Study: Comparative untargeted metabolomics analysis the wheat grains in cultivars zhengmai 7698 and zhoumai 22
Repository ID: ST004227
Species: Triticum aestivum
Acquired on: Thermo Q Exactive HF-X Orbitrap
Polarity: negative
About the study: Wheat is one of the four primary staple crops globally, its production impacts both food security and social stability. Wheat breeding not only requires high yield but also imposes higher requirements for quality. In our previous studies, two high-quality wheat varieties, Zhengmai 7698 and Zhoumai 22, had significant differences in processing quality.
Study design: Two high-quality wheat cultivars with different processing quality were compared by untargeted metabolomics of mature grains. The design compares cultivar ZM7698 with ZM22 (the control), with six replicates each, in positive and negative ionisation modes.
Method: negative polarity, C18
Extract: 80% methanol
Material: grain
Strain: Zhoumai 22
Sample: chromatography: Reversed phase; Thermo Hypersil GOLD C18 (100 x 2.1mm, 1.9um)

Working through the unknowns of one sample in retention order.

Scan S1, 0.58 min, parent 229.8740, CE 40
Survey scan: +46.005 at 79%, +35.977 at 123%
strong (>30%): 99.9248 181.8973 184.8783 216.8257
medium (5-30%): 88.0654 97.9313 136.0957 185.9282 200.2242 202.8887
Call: Likely inorganic or metal-containing ion. Confidence 0.80.

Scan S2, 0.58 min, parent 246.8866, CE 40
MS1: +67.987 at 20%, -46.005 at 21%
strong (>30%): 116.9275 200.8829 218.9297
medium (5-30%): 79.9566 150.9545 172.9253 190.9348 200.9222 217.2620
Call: Likely inorganic or metal-containing ion. Confidence 0.80.

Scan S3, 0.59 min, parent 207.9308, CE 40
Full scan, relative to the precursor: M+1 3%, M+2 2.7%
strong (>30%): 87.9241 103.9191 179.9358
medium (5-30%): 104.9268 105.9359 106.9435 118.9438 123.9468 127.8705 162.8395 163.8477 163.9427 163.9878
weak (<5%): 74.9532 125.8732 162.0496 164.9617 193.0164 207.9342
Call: Likely inorganic or metal-containing ion. Confidence 0.80.

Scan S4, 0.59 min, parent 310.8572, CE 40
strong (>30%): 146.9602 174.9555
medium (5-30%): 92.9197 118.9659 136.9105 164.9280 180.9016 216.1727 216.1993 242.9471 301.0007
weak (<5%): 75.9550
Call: Likely inorganic or metal-containing ion. Confidence 0.80. The spectrum may be mixed.

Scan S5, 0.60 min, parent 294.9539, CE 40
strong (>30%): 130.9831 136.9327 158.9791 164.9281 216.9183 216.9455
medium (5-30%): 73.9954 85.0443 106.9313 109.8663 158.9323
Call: Likely inorganic or metal-containing ion. Confidence 0.65. The spectrum may be mixed.

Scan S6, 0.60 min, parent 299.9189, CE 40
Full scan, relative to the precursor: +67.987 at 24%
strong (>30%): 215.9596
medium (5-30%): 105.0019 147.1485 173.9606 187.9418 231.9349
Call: Likely inorganic or metal-containing ion. Confidence 0.65.

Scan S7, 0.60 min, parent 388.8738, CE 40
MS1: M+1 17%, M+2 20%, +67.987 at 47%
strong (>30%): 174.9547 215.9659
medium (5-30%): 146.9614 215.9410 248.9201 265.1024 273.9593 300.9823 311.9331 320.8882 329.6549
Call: Likely inorganic or metal-containing ion. A better scan would help confirm this. Confidence 0.78.

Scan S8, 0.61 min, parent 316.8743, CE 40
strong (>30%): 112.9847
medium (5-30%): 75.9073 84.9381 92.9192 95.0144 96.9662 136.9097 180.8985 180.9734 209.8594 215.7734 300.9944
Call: Likely inorganic or metal-containing ion. Confidence 0.80. The spectrum may be mixed.
